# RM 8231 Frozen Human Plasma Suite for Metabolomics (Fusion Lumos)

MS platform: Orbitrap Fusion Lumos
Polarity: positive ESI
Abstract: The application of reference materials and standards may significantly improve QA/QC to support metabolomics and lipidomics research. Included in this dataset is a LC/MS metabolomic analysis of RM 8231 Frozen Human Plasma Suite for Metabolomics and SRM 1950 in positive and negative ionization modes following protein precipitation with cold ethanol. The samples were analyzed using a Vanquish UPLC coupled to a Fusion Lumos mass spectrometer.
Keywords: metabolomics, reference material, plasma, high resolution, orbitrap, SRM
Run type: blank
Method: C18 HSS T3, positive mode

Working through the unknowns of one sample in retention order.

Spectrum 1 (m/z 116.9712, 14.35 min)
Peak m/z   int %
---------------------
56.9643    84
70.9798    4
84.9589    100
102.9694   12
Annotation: Likely inorganic or metal-containing ion. Estimated probability 0.80.

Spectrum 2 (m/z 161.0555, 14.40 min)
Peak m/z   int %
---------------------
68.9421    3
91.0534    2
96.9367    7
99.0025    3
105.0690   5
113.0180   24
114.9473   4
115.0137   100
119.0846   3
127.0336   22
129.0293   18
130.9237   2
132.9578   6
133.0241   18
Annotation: Losses from the precursor: C2H4 to 133.0241, CH4O to 129.0293, C2H6O to 115.0137. Candidate ion formulas, none certain: C5H9N2O4+, score 0.31.

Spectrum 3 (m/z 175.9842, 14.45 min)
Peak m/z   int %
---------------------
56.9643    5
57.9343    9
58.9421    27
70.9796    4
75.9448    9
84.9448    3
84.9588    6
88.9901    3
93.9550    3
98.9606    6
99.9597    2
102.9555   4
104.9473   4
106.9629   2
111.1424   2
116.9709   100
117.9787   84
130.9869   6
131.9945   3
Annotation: Likely inorganic or metal-containing ion. Estimated probability 0.80.

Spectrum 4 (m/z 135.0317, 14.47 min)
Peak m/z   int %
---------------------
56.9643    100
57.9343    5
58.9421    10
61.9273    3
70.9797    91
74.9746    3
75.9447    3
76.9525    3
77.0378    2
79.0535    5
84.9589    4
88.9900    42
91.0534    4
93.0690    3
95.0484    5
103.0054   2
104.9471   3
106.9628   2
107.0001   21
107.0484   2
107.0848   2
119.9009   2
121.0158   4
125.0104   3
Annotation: Losses from the precursor: C2H4 to 107.0001, C2H6O to 88.9900.

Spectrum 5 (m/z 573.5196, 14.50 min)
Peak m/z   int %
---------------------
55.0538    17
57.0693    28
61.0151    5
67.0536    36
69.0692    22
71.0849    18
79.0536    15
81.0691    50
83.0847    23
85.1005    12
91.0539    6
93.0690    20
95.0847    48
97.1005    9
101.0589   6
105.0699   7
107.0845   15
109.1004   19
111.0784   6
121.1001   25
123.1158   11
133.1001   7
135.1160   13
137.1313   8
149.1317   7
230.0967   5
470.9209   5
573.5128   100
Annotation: Candidate ion formulas, none certain: C38H69O3+, score 0.53. If right, neutral C38H68O3, [M+H]+. Assuming C38H69O3+: fragment formulas: 149.1317 C11H17+, 137.1313 C10H17+, 135.1160 C10H15+, 133.1001 C10H13+, 123.1158 C9H15+, 121.1001 C9H13+, 109.1004 C8H13+, 107.0845 C8H11+, 105.0699 C8H9+, 101.0589 C5H9O2+, 97.1005 C7H13+, 95.0847 C7H11+, 93.0690 C7H9+, 91.0539 C7H7+, 85.1005 C6H13+, 83.0847 C6H11+, 81.0691 C6H9+, 79.0536 C6H7+, 71.0849 C5H11+, 69.0692 C5H9+, 67.0536 C5H7+, 57.0693 C4H9+, 55.0538 C4H7+.

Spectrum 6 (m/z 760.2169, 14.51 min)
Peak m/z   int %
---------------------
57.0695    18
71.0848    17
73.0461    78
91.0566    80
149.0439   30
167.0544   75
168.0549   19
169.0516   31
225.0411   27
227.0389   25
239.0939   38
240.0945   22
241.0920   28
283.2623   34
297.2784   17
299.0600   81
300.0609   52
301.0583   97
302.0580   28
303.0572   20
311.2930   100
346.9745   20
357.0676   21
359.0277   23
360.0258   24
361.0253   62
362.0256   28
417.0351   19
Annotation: Likely siloxane background ion. Estimated probability 0.95.

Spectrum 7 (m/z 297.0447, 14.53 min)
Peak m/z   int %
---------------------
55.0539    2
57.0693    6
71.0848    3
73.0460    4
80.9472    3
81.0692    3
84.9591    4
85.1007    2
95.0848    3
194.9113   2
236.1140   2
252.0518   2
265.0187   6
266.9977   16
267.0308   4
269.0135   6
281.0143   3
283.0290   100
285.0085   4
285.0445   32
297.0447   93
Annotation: Candidate ion formulas, none certain: C13H14ClN2O2S+, score 0.61; C10H17O6S2+, score 0.26. If right, neutral C13H13ClN2O2S, [M+H]+. Assuming C13H14ClN2O2S+: main product ions: 283.0290 C12H12ClN2O2S+, 269.0135 C11H10ClN2O2S+, 266.9977 C11H8ClN2O2S+, 265.0187 C12H10ClN2OS+, 57.0693 C4H9+.

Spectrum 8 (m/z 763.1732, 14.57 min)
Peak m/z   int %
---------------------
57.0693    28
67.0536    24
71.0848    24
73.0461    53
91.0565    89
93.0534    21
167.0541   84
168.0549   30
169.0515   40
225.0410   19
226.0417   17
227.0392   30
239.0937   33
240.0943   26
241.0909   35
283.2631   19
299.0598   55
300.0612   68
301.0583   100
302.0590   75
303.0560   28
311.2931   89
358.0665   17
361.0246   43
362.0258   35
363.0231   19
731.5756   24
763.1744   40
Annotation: Small ions: 93.0534 C3H9O3+, 71.0848 C5H11+, 67.0536 C5H7+, 57.0693 C4H9+.

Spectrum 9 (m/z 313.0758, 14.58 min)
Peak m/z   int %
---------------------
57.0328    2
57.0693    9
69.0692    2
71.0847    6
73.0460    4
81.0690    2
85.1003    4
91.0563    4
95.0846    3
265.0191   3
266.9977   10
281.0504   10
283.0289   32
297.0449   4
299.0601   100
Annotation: Small ions: 71.0847 C5H11+, 57.0693 C4H9+.

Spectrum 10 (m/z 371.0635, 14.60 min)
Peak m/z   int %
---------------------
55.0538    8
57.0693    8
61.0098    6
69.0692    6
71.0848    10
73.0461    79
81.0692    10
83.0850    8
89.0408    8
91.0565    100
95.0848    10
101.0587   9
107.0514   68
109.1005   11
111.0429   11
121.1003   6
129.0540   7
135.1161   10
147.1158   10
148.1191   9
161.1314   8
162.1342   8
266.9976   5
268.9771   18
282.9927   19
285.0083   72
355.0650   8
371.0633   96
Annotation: Likely siloxane background ion. Estimated probability 0.95.

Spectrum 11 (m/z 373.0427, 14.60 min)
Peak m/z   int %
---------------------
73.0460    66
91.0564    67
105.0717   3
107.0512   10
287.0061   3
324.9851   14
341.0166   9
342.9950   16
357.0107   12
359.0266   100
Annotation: Likely siloxane background ion. Estimated probability 0.95.

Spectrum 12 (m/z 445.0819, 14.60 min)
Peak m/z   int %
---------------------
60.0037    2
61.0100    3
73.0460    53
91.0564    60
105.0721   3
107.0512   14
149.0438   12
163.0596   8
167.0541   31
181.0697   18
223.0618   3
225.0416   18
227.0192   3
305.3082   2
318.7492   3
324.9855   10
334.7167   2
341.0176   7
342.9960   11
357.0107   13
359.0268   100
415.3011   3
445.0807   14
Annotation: Likely siloxane background ion. Estimated probability 0.95.

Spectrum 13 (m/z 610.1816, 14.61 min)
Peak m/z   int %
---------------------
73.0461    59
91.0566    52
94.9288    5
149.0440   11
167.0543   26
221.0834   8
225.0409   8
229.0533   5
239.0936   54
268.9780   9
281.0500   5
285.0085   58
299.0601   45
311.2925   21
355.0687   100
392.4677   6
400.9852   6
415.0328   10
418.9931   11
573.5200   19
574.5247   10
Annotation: Likely siloxane background ion. Estimated probability 0.95.

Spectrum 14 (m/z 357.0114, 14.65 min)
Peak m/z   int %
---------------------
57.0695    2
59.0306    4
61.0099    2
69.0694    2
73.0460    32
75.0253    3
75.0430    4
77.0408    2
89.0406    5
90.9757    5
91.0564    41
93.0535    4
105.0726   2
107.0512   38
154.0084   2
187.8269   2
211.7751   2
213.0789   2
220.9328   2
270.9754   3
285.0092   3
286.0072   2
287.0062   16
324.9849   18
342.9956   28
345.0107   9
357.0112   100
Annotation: Losses from the precursor: CH4O to 324.9849. Small ions: 93.0535 C3H9O3+, 75.0430 C3H7O2+.

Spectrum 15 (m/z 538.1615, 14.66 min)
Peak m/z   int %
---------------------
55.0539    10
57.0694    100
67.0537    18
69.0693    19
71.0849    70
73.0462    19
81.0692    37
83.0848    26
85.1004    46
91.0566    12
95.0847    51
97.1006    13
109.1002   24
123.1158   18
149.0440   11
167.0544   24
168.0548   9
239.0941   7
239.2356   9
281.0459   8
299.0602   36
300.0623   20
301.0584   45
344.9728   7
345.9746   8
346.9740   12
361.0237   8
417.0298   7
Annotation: Small ions: 123.1158 C9H15+, 109.1002 C8H13+, 97.1006 C7H13+, 95.0847 C7H11+, 85.1004 C6H13+, 83.0848 C6H11+, 81.0692 C6H9+, 71.0849 C5H11+, 69.0693 C5H9+, 67.0537 C5H7+, 57.0694 C4H9+, 55.0539 C4H7+.

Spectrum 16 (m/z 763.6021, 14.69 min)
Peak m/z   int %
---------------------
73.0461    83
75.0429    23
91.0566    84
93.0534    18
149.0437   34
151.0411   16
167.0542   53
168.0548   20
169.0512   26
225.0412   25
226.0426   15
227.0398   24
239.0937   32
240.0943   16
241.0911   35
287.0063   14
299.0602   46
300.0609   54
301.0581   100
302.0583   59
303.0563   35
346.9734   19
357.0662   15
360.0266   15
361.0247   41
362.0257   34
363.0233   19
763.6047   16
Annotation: Small ions: 93.0534 C3H9O3+, 75.0429 C3H7O2+.

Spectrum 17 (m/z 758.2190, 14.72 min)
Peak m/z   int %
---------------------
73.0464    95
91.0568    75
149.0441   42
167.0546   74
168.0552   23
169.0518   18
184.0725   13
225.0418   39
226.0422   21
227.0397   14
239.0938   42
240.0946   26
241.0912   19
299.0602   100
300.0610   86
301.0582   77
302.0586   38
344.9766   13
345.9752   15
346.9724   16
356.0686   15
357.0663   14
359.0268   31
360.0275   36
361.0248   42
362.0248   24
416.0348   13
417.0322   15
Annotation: Unknown.

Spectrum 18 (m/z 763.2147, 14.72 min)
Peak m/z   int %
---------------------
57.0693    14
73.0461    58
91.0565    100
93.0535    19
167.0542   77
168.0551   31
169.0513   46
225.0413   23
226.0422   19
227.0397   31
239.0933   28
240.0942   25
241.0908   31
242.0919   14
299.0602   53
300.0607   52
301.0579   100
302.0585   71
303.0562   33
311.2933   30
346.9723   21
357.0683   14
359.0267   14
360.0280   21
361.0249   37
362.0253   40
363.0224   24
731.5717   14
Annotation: Small ions: 93.0535 C3H9O3+, 57.0693 C4H9+.

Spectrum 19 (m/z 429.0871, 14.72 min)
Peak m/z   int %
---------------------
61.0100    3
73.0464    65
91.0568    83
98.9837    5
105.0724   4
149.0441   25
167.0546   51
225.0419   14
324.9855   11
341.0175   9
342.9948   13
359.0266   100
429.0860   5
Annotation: Likely siloxane background ion. Estimated probability 0.95.
